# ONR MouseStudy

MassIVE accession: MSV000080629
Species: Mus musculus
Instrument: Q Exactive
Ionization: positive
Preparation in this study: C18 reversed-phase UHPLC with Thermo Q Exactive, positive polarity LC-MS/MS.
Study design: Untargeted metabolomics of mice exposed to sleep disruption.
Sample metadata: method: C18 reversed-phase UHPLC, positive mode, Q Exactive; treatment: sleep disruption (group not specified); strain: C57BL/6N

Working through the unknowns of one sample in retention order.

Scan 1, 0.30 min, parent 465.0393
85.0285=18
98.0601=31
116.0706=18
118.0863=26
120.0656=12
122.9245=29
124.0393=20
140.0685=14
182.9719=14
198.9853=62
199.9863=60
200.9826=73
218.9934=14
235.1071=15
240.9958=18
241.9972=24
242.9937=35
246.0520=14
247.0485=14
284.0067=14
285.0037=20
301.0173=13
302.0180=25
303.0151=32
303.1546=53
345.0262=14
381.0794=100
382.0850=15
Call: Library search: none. No confident formula. Small ions: 120.0656 C4H10NO3+, 118.0863 C5H12NO2+, 116.0706 C5H10NO2+, 85.0285 C4H5O2+.

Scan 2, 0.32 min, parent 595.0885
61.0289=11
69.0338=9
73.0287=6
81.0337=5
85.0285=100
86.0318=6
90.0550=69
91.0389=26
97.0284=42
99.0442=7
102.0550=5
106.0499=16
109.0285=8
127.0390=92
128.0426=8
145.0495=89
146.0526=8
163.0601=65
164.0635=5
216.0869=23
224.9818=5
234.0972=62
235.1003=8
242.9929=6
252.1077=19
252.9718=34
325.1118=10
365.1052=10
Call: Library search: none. No confident formula. Small ions: 106.0499 C3H8NO3+, 91.0389 C3H7O3+, 90.0550 C3H8NO2+, 85.0285 C4H5O2+, 73.0287 C3H5O2+, 69.0338 C4H5O+, 61.0289 C2H5O2+.

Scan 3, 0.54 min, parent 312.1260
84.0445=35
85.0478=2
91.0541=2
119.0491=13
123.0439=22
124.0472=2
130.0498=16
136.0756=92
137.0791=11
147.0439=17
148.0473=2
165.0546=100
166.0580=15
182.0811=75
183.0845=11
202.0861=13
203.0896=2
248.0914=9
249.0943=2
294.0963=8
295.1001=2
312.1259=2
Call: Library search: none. Candidate ion formulas, none certain: C15H22NO4S+ (82% of fragment height). Assuming C15H22NO4S+: assigned ions: 248.0914 C13H14NO4+, 202.0861 C12H12NO2+, 182.0811 C9H12NO3+, 165.0546 C9H9O3+, 147.0439 C9H7O2+, 136.0756 C8H10NO+, 130.0498 C5H8NO3+, 123.0439 C7H7O2+, 119.0491 C8H7O+, 84.0445 C4H6NO+.

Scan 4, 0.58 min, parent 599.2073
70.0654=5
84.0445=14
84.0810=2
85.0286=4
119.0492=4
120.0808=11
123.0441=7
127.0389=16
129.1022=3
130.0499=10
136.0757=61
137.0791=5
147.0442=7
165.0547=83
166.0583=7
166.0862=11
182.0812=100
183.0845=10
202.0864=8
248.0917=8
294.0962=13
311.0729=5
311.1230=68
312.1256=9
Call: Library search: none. No confident formula. Small ions: 130.0499 C5H8NO3+, 120.0808 C8H10N+, 84.0445 C4H6NO+.

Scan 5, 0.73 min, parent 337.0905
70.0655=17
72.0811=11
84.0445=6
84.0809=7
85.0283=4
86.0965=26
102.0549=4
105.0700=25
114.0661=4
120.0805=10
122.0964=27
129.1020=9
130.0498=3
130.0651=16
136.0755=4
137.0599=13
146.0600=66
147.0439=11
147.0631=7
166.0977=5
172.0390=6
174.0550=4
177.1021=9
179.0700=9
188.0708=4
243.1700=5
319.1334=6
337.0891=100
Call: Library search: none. Candidate ion formulas, none certain: C10H18N4O7P+ (93% of fragment height). Small ions: 130.0651 C9H8N+, 130.0498 C5H8NO3+, 122.0964 C8H12N+, 120.0805 C8H10N+, 105.0700 C8H9+, 102.0549 C4H8NO2+, 86.0965 C5H12N+, 85.0283 C4H5O2+, 84.0809 C5H10N+, 84.0445 C4H6NO+, 72.0811 C4H10N+, 70.0655 C4H8N+. Commonly read as 130.0651 (indole methylene), 120.0805 (phenylalanine immonium), 86.0965 (leucine or isoleucine immonium), though other structures fit.

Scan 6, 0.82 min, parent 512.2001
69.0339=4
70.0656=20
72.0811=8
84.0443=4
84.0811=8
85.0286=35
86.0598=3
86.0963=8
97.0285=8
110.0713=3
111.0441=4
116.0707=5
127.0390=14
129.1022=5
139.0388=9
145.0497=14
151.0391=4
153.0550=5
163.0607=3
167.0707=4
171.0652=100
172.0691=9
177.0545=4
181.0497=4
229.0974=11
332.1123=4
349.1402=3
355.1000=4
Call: Tentative composition C20H34NO14+.
Peak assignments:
- m/z 181.0497 C9H9O4+
- m/z 171.0652 C8H11O4+
- m/z 153.0550 C8H9O3+
- m/z 151.0391 C8H7O3+
- m/z 145.0497 C6H9O4+
- m/z 139.0388 C7H7O3+
- m/z 127.0390 C6H7O3+
- m/z 97.0285 C5H5O2+
- m/z 85.0286 C4H5O2+
- m/z 69.0339 C4H5O+

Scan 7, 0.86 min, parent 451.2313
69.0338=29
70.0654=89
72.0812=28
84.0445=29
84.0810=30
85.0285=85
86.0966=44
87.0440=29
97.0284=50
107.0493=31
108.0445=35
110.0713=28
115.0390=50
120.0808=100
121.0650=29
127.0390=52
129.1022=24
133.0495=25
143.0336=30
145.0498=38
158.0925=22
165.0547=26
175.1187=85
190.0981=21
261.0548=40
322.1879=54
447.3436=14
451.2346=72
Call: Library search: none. No confident formula. Neutral losses: C5H7NO3 to 322.1879. Small ions: 121.0650 C8H9O+, 120.0808 C8H10N+, 115.0390 C5H7O3+, 87.0440 C4H7O2+, 86.0966 C5H12N+, 85.0285 C4H5O2+, 84.0810 C5H10N+, 84.0445 C4H6NO+, 72.0812 C4H10N+, 70.0654 C4H8N+, 69.0338 C4H5O+. Commonly read as 120.0808 (phenylalanine immonium), 86.0966 (leucine or isoleucine immonium), 84.0810 (lysine or pipecolate immonium), though other structures fit.

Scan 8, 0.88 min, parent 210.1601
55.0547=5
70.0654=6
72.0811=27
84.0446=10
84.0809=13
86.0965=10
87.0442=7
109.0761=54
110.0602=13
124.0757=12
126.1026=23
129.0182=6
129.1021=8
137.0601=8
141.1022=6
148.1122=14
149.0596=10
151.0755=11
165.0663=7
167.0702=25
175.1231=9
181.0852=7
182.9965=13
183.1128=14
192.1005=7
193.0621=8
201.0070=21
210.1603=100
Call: Tentative composition C11H20N3O+.
Peak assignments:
- m/z 210.1603 C11H20N3O+ (precursor)
- m/z 175.1231 C11H15N2+
- m/z 148.1122 C10H14N+
- m/z 141.1022 C7H13N2O+
- m/z 129.1021 C6H13N2O+
- m/z 126.1026 C6H12N3+
- m/z 124.0757 C7H10NO+
- m/z 110.0602 C6H8NO+
- m/z 109.0761 C6H9N2+
- m/z 86.0965 C5H12N+
- m/z 84.0809 C5H10N+
- m/z 84.0446 C4H6NO+
- m/z 72.0811 C4H10N+
- m/z 70.0654 C4H8N+
- m/z 55.0547 C4H7+

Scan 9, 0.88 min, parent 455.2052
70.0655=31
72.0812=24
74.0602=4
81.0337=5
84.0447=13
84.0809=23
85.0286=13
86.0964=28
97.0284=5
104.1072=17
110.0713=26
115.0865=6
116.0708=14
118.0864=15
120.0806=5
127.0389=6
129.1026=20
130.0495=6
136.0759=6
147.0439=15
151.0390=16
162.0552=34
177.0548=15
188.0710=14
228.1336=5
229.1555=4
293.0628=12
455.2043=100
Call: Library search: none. No confident formula. Small ions: 130.0495 C5H8NO3+, 129.1026 C6H13N2O+, 120.0806 C8H10N+, 118.0864 C5H12NO2+, 116.0708 C5H10NO2+, 115.0865 C5H11N2O+, 104.1072 C5H14NO+, 86.0964 C5H12N+, 85.0286 C4H5O2+, 84.0809 C5H10N+, 84.0447 C4H6NO+, 81.0337 C5H5O+, 74.0602 C3H8NO+, 72.0812 C4H10N+, 70.0655 C4H8N+. Commonly read as 104.1072 (choline), 86.0964 (leucine or isoleucine immonium), 84.0809 (lysine or pipecolate immonium), though other structures fit.

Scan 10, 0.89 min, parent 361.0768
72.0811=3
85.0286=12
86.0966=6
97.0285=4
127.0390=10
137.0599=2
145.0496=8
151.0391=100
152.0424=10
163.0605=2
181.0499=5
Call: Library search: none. Candidate ion formulas, none certain: C15H13N4O7+ (91% of fragment height). Small ions: 86.0966 C5H12N+, 85.0286 C4H5O2+.

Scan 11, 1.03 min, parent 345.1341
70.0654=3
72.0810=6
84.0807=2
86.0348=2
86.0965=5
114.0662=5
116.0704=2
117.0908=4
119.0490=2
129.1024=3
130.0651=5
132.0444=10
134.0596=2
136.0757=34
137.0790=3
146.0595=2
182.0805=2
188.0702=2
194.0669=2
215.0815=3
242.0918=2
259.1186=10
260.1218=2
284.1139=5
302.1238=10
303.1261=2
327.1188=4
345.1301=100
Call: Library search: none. Candidate ion formulas, none certain: C20H17N4O2+ (77% of fragment height). Small ions: 130.0651 C9H8N+, 86.0965 C5H12N+, 84.0807 C5H10N+, 72.0810 C4H10N+, 70.0654 C4H8N+.

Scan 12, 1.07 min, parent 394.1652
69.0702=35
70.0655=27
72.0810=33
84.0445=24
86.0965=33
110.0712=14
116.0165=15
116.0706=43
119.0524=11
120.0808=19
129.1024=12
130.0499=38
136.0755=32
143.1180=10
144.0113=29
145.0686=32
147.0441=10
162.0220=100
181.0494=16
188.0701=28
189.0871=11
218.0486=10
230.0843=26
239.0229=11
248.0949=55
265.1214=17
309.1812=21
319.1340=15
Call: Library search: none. No confident formula. Neutral losses: C2H5NO2 to 319.1340, C5H7NO3 to 265.1214. Small ions: 130.0499 C5H8NO3+, 120.0808 C8H10N+, 116.0706 C5H10NO2+, 86.0965 C5H12N+, 84.0445 C4H6NO+, 72.0810 C4H10N+, 70.0655 C4H8N+, 69.0702 C5H9+. Commonly read as 120.0808 (phenylalanine immonium), 86.0965 (leucine or isoleucine immonium), 84.0445 (glutamate or glutamine fragment), though other structures fit.

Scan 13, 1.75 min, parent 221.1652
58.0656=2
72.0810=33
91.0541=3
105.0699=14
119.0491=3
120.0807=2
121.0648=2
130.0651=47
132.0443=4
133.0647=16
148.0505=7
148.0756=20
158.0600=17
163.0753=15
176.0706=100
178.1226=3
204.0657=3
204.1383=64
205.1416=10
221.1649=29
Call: C13H21N2O+; most likely C13H20N2O as [M+H]+. No structure assigned. Much of the strong signal is not assigned to this ion.

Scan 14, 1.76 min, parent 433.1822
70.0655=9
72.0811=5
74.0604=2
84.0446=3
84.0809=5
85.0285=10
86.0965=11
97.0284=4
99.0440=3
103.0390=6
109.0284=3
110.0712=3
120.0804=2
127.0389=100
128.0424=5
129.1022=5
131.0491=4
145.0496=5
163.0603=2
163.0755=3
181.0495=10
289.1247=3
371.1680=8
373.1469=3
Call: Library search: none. Candidate ion formulas, none certain: C18H29N2O10+ (89% of fragment height). Small ions: 103.0390 C4H7O3+, 86.0965 C5H12N+, 85.0285 C4H5O2+, 70.0655 C4H8N+.

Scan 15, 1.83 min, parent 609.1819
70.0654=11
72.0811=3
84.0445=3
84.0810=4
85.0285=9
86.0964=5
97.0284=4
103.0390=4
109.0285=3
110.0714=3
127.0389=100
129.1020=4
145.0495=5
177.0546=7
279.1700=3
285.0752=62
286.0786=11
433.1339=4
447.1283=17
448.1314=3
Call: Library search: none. No confident formula. Neutral losses: C6H10O5 to 447.1283, C12H20O10 to 285.0752. Small ions: 86.0964 C5H12N+, 85.0285 C4H5O2+, 70.0654 C4H8N+.
